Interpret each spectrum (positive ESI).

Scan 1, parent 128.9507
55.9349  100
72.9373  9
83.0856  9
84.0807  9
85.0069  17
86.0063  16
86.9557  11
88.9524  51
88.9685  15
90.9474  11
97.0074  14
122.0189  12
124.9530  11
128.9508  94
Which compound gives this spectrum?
Likely inorganic or metal-containing ion. RT 3.7 min.

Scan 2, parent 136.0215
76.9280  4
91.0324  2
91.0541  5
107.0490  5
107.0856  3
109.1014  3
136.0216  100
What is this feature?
Ion formula probably C7H6NS+. This scan alone may not settle the call. RT 3.7 min.

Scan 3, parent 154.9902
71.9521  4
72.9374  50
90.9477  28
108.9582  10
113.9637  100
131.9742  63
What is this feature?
Likely inorganic or metal-containing ion. RT 3.7 min.

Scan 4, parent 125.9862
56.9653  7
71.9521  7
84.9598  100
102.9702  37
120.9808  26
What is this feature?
Probably not a sample metabolite as such: calcium adduct ion, CaC3H4NO2+. RT 3.8 min.

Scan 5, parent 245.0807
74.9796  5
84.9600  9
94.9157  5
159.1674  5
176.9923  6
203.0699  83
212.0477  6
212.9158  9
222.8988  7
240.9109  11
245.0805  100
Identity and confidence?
Ion formula probably C14H13O4+. This scan alone may not settle the call. RT 3.8 min.
Peak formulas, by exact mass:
  203.0699 = C12H11O3+
  245.0805 = precursor

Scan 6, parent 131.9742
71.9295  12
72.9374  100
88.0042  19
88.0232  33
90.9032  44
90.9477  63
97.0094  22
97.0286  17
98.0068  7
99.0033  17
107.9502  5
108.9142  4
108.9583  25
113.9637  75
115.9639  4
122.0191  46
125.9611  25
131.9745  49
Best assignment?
Likely inorganic or metal-containing ion. RT 3.8 min.

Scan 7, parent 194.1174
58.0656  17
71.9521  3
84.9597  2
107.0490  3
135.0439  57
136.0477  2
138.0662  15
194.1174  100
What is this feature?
[M]+ of C11H16NO2; best candidate, uncertain: (4-carboxyphenyl)methyl-trimethylazanium, C[N+](C)(C)Cc1ccc(C(=O)O)cc1. RT 3.8 min.
Candidates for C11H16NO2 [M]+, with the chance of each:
  (4-carboxyphenyl)methyl-trimethylazanium, C[N+](C)(C)Cc1ccc(C(=O)O)cc1 (0.56)
  (3-carboxyphenyl)methyl-trimethylazanium, C[N+](C)(C)Cc1cccc(C(=O)O)c1 (0.06)
  something else (0.38)
Peak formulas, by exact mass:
  58.0656 = C3H8N+
  107.0490 = C7H7O+
  135.0439 = C8H7O2+
  194.1174 = precursor

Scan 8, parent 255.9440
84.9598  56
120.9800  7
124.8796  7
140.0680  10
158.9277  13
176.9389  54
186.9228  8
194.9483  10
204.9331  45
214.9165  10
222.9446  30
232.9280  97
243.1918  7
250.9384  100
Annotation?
Likely inorganic or metal-containing ion. RT 3.8 min.

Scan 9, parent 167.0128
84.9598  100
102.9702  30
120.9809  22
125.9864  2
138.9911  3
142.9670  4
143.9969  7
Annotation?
Likely inorganic or metal-containing ion. RT 3.9 min.

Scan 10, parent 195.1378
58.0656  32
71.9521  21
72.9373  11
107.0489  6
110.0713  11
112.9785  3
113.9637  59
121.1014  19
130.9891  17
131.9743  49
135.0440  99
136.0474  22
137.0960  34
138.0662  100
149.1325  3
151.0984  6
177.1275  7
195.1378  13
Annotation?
Likely formula C12H18O2 ([M+H]+, ion C12H19O2+). RT 3.9 min.

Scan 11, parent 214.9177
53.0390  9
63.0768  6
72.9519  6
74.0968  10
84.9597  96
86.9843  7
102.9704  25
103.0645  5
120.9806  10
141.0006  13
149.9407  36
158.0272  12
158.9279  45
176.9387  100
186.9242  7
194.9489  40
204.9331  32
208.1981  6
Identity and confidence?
Likely inorganic or metal-containing ion. RT 4.0 min.

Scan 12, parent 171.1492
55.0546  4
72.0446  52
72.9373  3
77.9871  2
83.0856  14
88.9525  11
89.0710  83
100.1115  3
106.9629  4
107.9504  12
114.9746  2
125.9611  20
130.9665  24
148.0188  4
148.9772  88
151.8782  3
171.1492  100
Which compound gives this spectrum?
Ion formula probably C9H19N2O+. RT 4.2 min.

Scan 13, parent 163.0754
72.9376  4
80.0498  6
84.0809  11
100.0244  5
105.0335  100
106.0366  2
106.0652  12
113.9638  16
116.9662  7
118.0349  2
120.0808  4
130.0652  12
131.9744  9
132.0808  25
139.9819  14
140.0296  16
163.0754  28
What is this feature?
Low-mass fragments fit 106.0652 C7H8N+, 84.0809 C5H10N+. RT 4.3 min.

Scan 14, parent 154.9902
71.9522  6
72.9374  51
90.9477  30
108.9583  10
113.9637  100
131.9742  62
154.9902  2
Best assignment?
Likely inorganic or metal-containing ion. RT 4.3 min.

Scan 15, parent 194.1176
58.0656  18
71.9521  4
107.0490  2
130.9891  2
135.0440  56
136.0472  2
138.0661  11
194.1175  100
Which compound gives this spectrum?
[M]+ of C11H16NO2; best candidate, uncertain: (4-carboxyphenyl)methyl-trimethylazanium, C[N+](C)(C)Cc1ccc(C(=O)O)cc1. RT 4.3 min.
Candidates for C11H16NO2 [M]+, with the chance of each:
  (4-carboxyphenyl)methyl-trimethylazanium, C[N+](C)(C)Cc1ccc(C(=O)O)cc1 (0.56)
  (3-carboxyphenyl)methyl-trimethylazanium, C[N+](C)(C)Cc1cccc(C(=O)O)c1 (0.06)
  something else (0.38)
Peak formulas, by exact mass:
  58.0656 = C3H8N+
  107.0490 = C7H7O+
  135.0440 = C8H7O2+
  194.1175 = precursor

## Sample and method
Instrument: Q Exactive
This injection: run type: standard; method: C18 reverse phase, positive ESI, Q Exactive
Project: ONR Primary Bile acids
Tags: GNPS, Metabolomics, Bile acids
